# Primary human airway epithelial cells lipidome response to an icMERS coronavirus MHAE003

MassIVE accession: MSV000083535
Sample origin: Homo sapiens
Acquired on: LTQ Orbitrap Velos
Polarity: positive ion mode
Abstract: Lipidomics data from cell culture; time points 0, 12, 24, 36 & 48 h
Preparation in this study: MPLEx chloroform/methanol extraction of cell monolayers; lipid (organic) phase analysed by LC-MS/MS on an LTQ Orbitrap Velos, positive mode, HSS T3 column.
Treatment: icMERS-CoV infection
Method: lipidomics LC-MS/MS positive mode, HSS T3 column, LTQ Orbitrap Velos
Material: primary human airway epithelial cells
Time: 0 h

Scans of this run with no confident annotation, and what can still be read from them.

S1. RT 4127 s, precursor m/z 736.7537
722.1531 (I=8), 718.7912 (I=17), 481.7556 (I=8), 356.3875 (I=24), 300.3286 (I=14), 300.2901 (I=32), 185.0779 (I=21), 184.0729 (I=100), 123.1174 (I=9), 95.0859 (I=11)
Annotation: Fragments with one fitting formula: 123.1174 C9H15+, 95.0859 C7H11+.

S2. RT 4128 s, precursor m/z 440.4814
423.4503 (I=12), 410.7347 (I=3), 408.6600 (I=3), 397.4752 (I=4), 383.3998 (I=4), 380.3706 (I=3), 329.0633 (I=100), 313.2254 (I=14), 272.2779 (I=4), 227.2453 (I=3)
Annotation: Tentative composition C29H62NO+. Much of the strong signal is not assigned to this ion.

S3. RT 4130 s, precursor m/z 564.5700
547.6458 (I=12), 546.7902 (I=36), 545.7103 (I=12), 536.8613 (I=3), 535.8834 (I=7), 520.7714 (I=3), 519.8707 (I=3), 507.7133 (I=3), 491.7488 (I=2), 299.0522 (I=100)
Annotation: Composition C37H74NO2+; not identified further. This scan alone may not settle the call.

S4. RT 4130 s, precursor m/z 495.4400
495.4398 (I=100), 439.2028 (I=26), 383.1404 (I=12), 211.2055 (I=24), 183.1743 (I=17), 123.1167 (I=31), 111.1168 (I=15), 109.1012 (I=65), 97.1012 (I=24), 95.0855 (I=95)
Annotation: Tentative composition C31H59O4+.
Peak formulas, by exact mass: 95.0855 = C7H11+; 97.1012 = C7H13+; 109.1012 = C8H13+; 111.1168 = C8H15+; 123.1167 = C9H15+; 183.1743 = C12H23O+; 211.2055 = C14H27O+; 495.4398 = C31H59O4+ (precursor)

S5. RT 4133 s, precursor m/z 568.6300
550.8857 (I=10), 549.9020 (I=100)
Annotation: Reads as inorganic or metal-containing ion.

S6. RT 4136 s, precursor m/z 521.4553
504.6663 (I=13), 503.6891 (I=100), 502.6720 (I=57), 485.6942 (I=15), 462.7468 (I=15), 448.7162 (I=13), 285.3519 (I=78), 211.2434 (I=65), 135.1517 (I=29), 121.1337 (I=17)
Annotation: Composition C33H61O4+; not identified further. This scan alone may not settle the call.

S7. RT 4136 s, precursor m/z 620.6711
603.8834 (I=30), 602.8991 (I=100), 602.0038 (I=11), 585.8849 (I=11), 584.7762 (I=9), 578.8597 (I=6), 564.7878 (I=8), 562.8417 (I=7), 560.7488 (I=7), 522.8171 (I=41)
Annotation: Tentative composition C42H86NO+. This scan alone may not settle the call.

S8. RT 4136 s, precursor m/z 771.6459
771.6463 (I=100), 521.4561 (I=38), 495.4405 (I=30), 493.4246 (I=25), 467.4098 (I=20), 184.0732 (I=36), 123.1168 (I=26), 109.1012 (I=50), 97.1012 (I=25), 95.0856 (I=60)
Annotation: Fragments with one fitting formula: 123.1168 C9H15+, 109.1012 C8H13+, 97.1012 C7H13+, 95.0856 C7H11+.

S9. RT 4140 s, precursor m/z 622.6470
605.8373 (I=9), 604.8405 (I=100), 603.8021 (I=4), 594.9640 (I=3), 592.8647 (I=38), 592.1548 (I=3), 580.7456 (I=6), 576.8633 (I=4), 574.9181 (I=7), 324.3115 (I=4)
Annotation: Tentative composition C41H84NO2+. This scan alone may not settle the call.

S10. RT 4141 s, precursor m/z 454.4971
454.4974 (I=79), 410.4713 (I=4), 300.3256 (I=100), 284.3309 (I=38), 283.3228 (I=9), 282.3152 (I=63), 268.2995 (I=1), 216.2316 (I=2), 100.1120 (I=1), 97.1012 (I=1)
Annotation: C30H64NO+; most likely C30H64NO as [M]+. No structure assigned.
Peak formulas, by exact mass: 282.3152 = C19H40N+ (C11H24O lost); 284.3309 = C19H42N+ (C11H22O lost); 300.3256 = C19H42NO+ (C11H22 lost); 454.4974 = C30H64NO+ (precursor)

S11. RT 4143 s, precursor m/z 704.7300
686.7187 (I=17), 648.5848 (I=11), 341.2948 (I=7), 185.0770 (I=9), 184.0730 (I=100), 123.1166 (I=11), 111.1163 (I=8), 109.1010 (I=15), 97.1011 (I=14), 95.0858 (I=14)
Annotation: Neutral losses: H2O to 686.7187. Fragments with one fitting formula: 123.1166 C9H15+, 111.1163 C8H15+, 109.1010 C8H13+, 97.1011 C7H13+, 95.0858 C7H11+.

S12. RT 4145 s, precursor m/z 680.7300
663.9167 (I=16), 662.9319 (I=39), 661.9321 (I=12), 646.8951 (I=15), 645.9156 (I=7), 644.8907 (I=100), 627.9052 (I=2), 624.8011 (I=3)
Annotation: Reads as inorganic or metal-containing ion. This scan alone may not settle the call.

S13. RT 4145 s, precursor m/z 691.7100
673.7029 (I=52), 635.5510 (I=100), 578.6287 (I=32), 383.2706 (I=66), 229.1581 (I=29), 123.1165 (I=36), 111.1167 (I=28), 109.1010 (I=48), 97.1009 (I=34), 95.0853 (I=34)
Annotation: Neutral losses: H2O to 673.7029. Fragments with one fitting formula: 123.1165 C9H15+, 111.1167 C8H15+, 109.1010 C8H13+, 97.1009 C7H13+, 95.0853 C7H11+.

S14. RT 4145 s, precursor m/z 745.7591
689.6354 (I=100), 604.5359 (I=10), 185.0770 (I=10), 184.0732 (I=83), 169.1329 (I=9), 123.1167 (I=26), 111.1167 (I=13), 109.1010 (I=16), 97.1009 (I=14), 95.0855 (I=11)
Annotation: Fragments with one fitting formula: 123.1167 C9H15+, 111.1167 C8H15+, 109.1010 C8H13+, 97.1009 C7H13+, 95.0855 C7H11+.

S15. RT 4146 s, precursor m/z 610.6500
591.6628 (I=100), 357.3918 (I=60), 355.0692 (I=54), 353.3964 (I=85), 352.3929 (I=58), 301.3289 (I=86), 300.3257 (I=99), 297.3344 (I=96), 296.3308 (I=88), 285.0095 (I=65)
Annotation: No annotation.

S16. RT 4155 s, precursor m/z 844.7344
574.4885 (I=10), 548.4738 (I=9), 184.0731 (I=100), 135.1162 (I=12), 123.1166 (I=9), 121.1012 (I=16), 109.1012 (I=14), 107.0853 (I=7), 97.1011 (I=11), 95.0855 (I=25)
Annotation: Fragments with one fitting formula: 135.1162 C10H15+, 123.1166 C9H15+, 121.1012 C9H13+, 109.1012 C8H13+, 107.0853 C8H11+, 97.1011 C7H13+, 95.0855 C7H11+.

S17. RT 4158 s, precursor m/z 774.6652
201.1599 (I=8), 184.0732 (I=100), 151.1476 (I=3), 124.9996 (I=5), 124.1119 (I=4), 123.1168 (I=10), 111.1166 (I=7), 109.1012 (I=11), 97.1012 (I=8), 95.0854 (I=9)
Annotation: Fragments with one fitting formula: 123.1168 C9H15+, 111.1166 C8H15+, 109.1012 C8H13+, 97.1012 C7H13+, 95.0854 C7H11+.

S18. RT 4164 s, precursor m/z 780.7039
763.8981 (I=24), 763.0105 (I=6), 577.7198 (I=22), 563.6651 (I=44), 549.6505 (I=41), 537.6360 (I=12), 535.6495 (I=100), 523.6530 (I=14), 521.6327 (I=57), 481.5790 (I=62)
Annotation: Composition C48H94NO6+; not identified further. This scan alone may not settle the call.

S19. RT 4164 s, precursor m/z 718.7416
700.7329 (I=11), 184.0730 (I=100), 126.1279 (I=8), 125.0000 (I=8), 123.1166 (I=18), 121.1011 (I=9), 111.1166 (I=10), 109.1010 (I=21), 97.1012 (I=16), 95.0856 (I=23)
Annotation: Neutral losses: H2O to 700.7329. Fragments with one fitting formula: 126.1279 C8H16N+, 123.1166 C9H15+, 121.1011 C9H13+, 111.1166 C8H15+, 109.1010 C8H13+, 97.1012 C7H13+, 95.0856 C7H11+.

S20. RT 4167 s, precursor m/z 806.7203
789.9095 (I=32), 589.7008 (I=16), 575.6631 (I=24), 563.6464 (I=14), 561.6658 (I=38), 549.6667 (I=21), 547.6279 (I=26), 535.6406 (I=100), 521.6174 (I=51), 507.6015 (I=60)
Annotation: Composition C50H96NO6+; not identified further. This scan alone may not settle the call.

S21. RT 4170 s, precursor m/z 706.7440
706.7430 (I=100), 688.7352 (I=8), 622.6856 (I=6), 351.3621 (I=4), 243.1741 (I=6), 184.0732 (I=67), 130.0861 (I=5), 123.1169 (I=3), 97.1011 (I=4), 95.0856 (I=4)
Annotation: Neutral losses: H2O to 688.7352. Fragments with one fitting formula: 97.1011 C7H13+, 95.0856 C7H11+.

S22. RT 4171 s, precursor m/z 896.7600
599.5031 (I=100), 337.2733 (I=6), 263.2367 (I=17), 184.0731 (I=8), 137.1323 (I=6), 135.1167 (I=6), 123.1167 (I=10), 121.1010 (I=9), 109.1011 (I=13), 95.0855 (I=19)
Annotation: Tentative composition C57H102NO6+.
Peak formulas, by exact mass: 95.0855 = C7H11+; 109.1011 = C8H13+; 121.1010 = C9H13+; 123.1167 = C9H15+; 135.1167 = C10H15+; 137.1323 = C10H17+; 263.2367 = C18H31O+; 337.2733 = C21H37O3+; 599.5031 = C39H67O4+

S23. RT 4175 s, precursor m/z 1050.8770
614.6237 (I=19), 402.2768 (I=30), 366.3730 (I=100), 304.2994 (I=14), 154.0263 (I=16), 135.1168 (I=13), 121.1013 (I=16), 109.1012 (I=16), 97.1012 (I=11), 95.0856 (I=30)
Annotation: Fragments with one fitting formula: 135.1168 C10H15+, 121.1013 C9H13+, 109.1012 C8H13+, 97.1012 C7H13+, 95.0856 C7H11+.

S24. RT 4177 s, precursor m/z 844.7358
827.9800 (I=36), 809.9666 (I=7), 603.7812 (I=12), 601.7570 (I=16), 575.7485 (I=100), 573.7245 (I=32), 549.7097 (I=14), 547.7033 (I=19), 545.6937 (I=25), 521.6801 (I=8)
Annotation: Tentative composition C53H98NO6+.

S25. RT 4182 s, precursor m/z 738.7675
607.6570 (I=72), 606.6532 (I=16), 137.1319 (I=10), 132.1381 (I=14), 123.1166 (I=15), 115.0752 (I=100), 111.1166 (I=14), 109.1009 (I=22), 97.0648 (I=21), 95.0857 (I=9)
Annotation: Fragments with one fitting formula: 137.1319 C10H17+, 132.1381 C7H18NO+, 123.1166 C9H15+, 111.1166 C8H15+, 109.1009 C8H13+, 95.0857 C7H11+.

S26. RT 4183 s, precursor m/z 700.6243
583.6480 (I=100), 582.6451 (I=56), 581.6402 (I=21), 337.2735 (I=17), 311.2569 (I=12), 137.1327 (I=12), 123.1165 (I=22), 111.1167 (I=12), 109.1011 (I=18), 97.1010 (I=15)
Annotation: Fragments with one fitting formula: 137.1327 C10H17+, 123.1165 C9H15+, 111.1167 C8H15+, 109.1011 C8H13+, 97.1010 C7H13+.

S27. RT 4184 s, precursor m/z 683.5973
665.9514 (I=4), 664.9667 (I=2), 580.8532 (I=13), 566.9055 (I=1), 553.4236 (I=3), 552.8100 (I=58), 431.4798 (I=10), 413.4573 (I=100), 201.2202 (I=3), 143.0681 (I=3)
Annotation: Tentative composition C42H83O4S+. This scan alone may not settle the call.

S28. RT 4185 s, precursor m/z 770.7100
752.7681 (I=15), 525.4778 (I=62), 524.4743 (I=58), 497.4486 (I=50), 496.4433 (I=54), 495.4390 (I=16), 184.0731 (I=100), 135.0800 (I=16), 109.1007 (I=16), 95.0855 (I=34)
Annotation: Fragments with one fitting formula: 109.1007 C8H13+, 95.0855 C7H11+.

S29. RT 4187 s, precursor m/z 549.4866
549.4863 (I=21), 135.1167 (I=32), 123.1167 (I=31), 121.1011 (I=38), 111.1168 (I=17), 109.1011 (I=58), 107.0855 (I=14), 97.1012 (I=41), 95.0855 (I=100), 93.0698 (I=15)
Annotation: C35H65O4+; most likely C35H66O5 as [M+H-H2O]+. No structure assigned. Class: Glycerolipids.
Peak formulas, by exact mass: 93.0698 = C7H9+; 95.0855 = C7H11+; 97.1012 = C7H13+; 107.0855 = C8H11+; 109.1011 = C8H13+; 111.1168 = C8H15+; 121.1011 = C9H13+; 123.1167 = C9H15+; 135.1167 = C10H15+; 549.4863 = C35H65O4+ (precursor)

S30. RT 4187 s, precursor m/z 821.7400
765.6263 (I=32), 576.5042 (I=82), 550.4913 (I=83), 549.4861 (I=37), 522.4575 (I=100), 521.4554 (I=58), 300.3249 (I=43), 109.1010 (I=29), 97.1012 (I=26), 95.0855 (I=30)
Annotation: Fragments with one fitting formula: 109.1010 C8H13+, 97.1012 C7H13+, 95.0855 C7H11+.

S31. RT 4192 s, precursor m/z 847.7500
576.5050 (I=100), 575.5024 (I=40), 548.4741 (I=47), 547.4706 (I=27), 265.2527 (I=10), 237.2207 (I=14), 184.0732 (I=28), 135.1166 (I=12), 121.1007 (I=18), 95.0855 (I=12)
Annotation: Fragments with one fitting formula: 135.1166 C10H15+, 121.1007 C9H13+, 95.0855 C7H11+.

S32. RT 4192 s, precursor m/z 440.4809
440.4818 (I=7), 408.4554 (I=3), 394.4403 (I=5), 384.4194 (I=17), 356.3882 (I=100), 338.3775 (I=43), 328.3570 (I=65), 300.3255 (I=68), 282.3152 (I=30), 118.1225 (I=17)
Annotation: Composition C29H62NO+; not identified further. This scan alone may not settle the call.
Peak formulas, by exact mass: 118.1225 = C6H16NO+; 282.3152 = C19H40N+ (C10H22O lost); 300.3255 = C19H42NO+ (C10H20 lost); 328.3570 = C21H46NO+ (C8H16 lost); 338.3775 = C23H48N+ (C6H14O lost); 356.3882 = C23H50NO+ (C6H12 lost); 384.4194 = C25H54NO+ (C4H8 lost); 394.4403 = C27H56N+ (C2H6O lost); 440.4818 = C29H62NO+ (precursor)

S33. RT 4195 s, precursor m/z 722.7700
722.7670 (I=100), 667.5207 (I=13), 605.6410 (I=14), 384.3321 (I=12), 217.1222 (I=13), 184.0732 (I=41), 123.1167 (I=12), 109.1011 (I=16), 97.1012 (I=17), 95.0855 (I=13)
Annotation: Fragments with one fitting formula: 123.1167 C9H15+, 109.1011 C8H13+, 97.1012 C7H13+, 95.0855 C7H11+.

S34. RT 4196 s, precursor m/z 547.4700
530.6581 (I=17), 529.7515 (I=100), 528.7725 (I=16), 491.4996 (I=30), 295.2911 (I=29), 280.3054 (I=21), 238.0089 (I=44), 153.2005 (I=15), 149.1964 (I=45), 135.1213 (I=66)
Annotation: Tentative composition C35H63O4+.
